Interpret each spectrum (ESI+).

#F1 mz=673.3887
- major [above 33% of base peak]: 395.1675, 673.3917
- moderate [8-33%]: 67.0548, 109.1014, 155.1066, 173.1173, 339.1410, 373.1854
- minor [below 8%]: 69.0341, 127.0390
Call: Fragments with one fitting formula: 173.1173 C9H17O3+, 155.1066 C9H15O2+, 127.0390 C6H7O3+, 109.1014 C8H13+, 69.0341 C4H5O+, 67.0548 C5H7+. Observed at 7.7 min.

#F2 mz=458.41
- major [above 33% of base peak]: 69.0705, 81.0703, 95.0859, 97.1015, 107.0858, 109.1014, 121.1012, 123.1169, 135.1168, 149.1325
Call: Fragments with one fitting formula: 149.1325 C11H17+, 109.1014 C8H13+, 107.0858 C8H11+, 97.1015 C7H13+, 95.0859 C7H11+, 81.0703 C6H9+, 69.0705 C5H9+. Observed at 7.0 min.

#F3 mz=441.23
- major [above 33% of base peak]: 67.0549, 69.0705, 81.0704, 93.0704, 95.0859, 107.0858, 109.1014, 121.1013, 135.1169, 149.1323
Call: Fragments with one fitting formula: 149.1323 C11H17+, 109.1014 C8H13+, 107.0858 C8H11+, 95.0859 C7H11+, 93.0704 C7H9+, 81.0704 C6H9+, 69.0705 C5H9+, 67.0549 C5H7+. Observed at 6.7 min.

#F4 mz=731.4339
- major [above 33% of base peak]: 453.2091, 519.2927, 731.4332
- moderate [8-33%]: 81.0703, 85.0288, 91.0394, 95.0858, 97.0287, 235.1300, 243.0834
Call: Fragments with one fitting formula: 97.0287 C5H5O2+, 95.0858 C7H11+, 91.0394 C3H7O3+, 85.0288 C4H5O2+, 81.0703 C6H9+. Observed at 7.3 min.

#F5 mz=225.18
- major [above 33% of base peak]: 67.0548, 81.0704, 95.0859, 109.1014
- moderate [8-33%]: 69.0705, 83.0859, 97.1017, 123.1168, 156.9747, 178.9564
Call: Unassigned. Observed at 6.3 min.

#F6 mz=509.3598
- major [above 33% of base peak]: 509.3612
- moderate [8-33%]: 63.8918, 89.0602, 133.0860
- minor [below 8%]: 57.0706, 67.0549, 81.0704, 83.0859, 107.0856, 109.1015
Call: Fragments with one fitting formula: 109.1015 C8H13+, 107.0856 C8H11+, 89.0602 C4H9O2+, 83.0859 C6H11+, 81.0704 C6H9+, 67.0549 C5H7+, 57.0706 C4H9+. Possible markers: 89.0602 (polyethylene glycol unit). Observed at 7.1 min.

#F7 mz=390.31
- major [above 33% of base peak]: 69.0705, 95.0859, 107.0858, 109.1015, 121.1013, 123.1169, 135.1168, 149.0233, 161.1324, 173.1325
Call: Fragments with one fitting formula: 173.1325 C13H17+, 161.1324 C12H17+, 109.1015 C8H13+, 107.0858 C8H11+, 95.0859 C7H11+, 69.0705 C5H9+. Observed at 7.2 min.

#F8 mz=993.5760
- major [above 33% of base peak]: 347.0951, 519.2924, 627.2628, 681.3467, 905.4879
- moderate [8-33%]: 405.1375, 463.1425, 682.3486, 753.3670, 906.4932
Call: No confident match or formula. Observed at 7.7 min.

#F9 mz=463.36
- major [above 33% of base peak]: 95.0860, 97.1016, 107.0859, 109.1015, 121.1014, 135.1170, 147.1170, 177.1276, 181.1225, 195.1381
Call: Fragments with one fitting formula: 109.1015 C8H13+, 107.0859 C8H11+, 97.1016 C7H13+, 95.0860 C7H11+. Observed at 7.4 min.

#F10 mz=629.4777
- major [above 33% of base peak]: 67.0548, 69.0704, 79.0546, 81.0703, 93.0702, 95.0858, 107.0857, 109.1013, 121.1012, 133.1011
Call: Fragments with one fitting formula: 109.1013 C8H13+, 107.0857 C8H11+, 95.0858 C7H11+, 93.0702 C7H9+, 81.0703 C6H9+, 79.0546 C6H7+, 69.0704 C5H9+, 67.0548 C5H7+. Observed at 7.1 min.

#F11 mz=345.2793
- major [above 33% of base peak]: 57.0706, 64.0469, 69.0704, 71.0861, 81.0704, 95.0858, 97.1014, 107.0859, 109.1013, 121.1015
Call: Fragments with one fitting formula: 109.1013 C8H13+, 107.0859 C8H11+, 97.1014 C7H13+, 95.0858 C7H11+, 81.0704 C6H9+, 71.0861 C5H11+, 69.0704 C5H9+, 57.0706 C4H9+. Observed at 6.4 min.

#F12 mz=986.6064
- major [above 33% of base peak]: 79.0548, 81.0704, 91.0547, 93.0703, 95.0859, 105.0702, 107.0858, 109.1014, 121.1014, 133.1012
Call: Fragments with one fitting formula: 109.1014 C8H13+, 107.0858 C8H11+, 105.0702 C8H9+, 95.0859 C7H11+, 93.0703 C7H9+, 91.0547 C7H7+, 81.0704 C6H9+, 79.0548 C6H7+. Possible markers: 91.0547 (benzyl or tropylium). Observed at 7.5 min.

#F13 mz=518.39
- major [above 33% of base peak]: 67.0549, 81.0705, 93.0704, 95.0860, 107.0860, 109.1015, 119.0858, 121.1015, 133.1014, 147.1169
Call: Fragments with one fitting formula: 119.0858 C9H11+, 109.1015 C8H13+, 107.0860 C8H11+, 95.0860 C7H11+, 93.0704 C7H9+, 81.0705 C6H9+, 67.0549 C5H7+. Observed at 6.9 min.

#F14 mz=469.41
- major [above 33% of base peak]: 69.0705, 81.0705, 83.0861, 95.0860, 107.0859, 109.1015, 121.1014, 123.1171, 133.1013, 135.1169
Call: Fragments with one fitting formula: 109.1015 C8H13+, 107.0859 C8H11+, 95.0860 C7H11+, 83.0861 C6H11+, 81.0705 C6H9+, 69.0705 C5H9+. Observed at 7.2 min.

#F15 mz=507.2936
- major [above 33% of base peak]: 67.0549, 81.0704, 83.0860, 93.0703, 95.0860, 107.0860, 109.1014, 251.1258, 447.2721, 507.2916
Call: Fragments with one fitting formula: 109.1014 C8H13+, 107.0860 C8H11+, 95.0860 C7H11+, 93.0703 C7H9+, 83.0860 C6H11+, 81.0704 C6H9+, 67.0549 C5H7+. Observed at 7.2 min.

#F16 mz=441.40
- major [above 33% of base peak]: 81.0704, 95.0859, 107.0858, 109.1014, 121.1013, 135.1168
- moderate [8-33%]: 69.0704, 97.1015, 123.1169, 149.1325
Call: Fragments with one fitting formula: 149.1325 C11H17+, 109.1014 C8H13+, 107.0858 C8H11+, 97.1015 C7H13+, 95.0859 C7H11+, 81.0704 C6H9+, 69.0704 C5H9+. Observed at 7.3 min.

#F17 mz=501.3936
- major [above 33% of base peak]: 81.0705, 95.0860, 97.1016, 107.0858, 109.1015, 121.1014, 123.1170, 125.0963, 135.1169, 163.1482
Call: Fragments with one fitting formula: 163.1482 C12H19+, 125.0963 C8H13O+, 109.1015 C8H13+, 107.0858 C8H11+, 97.1016 C7H13+, 95.0860 C7H11+, 81.0705 C6H9+. Observed at 6.8 min.

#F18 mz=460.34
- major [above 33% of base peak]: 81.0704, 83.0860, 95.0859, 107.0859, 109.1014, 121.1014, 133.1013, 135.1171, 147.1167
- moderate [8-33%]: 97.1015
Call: Fragments with one fitting formula: 109.1014 C8H13+, 107.0859 C8H11+, 97.1015 C7H13+, 95.0859 C7H11+, 83.0860 C6H11+, 81.0704 C6H9+. Observed at 7.1 min.

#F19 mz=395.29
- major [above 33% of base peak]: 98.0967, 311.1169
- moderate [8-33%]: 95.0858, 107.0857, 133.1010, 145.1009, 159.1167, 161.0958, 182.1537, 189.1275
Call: Fragments with one fitting formula: 159.1167 C12H15+, 145.1009 C11H13+, 107.0857 C8H11+, 98.0967 C6H12N+, 95.0858 C7H11+. Observed at 6.5 min.

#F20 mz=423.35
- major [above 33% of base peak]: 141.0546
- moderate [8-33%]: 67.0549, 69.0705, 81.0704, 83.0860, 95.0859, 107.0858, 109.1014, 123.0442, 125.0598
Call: Fragments with one fitting formula: 141.0546 C7H9O3+, 125.0598 C7H9O2+, 123.0442 C7H7O2+, 109.1014 C8H13+, 107.0858 C8H11+, 95.0859 C7H11+, 83.0860 C6H11+, 81.0704 C6H9+, 69.0705 C5H9+, 67.0549 C5H7+. Observed at 7.2 min.

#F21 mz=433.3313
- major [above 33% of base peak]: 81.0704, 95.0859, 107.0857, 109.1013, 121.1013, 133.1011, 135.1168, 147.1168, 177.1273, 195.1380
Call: Fragments with one fitting formula: 109.1013 C8H13+, 107.0857 C8H11+, 95.0859 C7H11+, 81.0704 C6H9+. Observed at 6.7 min.

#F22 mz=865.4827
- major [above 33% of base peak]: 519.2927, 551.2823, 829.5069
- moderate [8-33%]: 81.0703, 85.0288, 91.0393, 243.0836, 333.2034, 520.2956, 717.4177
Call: Fragments with one fitting formula: 91.0393 C3H7O3+, 85.0288 C4H5O2+, 81.0703 C6H9+. Observed at 7.6 min.

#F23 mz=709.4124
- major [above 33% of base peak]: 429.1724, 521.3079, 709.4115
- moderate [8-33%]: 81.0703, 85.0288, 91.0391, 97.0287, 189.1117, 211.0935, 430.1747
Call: Fragments with one fitting formula: 97.0287 C5H5O2+, 91.0391 C3H7O3+, 85.0288 C4H5O2+, 81.0703 C6H9+. Observed at 6.8 min.

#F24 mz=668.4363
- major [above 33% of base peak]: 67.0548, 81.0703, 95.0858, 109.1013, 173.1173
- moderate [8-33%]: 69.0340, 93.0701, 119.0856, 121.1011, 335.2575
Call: Fragments with one fitting formula: 173.1173 C9H17O3+, 119.0856 C9H11+, 109.1013 C8H13+, 95.0858 C7H11+, 93.0701 C7H9+, 81.0703 C6H9+, 69.0340 C4H5O+, 67.0548 C5H7+. Observed at 7.7 min.

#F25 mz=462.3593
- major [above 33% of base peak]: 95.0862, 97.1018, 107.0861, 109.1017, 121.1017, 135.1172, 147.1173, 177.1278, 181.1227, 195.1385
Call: Fragments with one fitting formula: 109.1017 C8H13+, 107.0861 C8H11+, 97.1018 C7H13+, 95.0862 C7H11+. Observed at 7.4 min.

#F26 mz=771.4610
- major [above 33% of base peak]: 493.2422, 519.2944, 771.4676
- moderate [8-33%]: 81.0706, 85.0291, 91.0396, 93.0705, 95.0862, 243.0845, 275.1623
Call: Fragments with one fitting formula: 95.0862 C7H11+, 93.0705 C7H9+, 91.0396 C3H7O3+, 85.0291 C4H5O2+, 81.0706 C6H9+. Observed at 7.7 min.

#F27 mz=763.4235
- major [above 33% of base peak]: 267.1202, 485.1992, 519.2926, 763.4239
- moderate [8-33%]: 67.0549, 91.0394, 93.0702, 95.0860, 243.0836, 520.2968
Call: Fragments with one fitting formula: 95.0860 C7H11+, 93.0702 C7H9+, 91.0394 C3H7O3+, 67.0549 C5H7+. Observed at 6.3 min.

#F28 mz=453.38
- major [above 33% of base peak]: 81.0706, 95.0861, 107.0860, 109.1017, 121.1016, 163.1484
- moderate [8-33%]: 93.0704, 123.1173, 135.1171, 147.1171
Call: Fragments with one fitting formula: 163.1484 C12H19+, 109.1017 C8H13+, 107.0860 C8H11+, 95.0861 C7H11+, 93.0704 C7H9+, 81.0706 C6H9+. Observed at 7.3 min.

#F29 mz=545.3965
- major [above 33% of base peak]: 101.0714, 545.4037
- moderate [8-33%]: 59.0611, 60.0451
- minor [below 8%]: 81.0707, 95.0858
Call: Fragments with one fitting formula: 101.0714 C4H9N2O+, 60.0451 C2H6NO+, 59.0611 C2H7N2+. Observed at 7.4 min.

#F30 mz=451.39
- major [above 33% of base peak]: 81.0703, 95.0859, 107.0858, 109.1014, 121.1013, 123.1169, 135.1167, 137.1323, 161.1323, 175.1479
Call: Fragments with one fitting formula: 161.1323 C12H17+, 137.1323 C10H17+, 109.1014 C8H13+, 107.0858 C8H11+, 95.0859 C7H11+, 81.0703 C6H9+. Observed at 7.5 min.

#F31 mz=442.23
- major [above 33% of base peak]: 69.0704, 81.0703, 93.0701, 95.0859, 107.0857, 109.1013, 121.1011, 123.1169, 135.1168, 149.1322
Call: Fragments with one fitting formula: 149.1322 C11H17+, 109.1013 C8H13+, 107.0857 C8H11+, 95.0859 C7H11+, 93.0701 C7H9+, 81.0703 C6H9+, 69.0704 C5H9+. Observed at 6.7 min.

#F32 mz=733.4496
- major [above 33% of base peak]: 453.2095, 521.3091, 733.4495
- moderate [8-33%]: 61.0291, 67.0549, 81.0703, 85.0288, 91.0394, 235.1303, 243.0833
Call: Fragments with one fitting formula: 91.0394 C3H7O3+, 85.0288 C4H5O2+, 81.0703 C6H9+, 67.0549 C5H7+, 61.0291 C2H5O2+. Observed at 7.6 min.

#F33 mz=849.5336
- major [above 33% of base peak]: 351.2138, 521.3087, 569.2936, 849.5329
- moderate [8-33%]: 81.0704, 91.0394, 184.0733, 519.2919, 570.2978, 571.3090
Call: Fragments with one fitting formula: 91.0394 C3H7O3+, 81.0704 C6H9+. Observed at 7.1 min.

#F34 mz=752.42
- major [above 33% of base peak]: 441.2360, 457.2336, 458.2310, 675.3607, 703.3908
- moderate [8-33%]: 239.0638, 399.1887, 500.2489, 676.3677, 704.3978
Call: Unknown. Observed at 7.0 min.

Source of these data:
Sample origin: Euphorbiaceae
Acquired on: Q-Exactive Plus
Preparation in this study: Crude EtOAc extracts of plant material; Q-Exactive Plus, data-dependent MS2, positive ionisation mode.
Setting: New Caledonia
Material: plant crude extract
Method: Q-Exactive Plus, ddMS2, positive mode
Extract: ethyl acetate
Data set: New Caledonian Euphorbiaceae part1
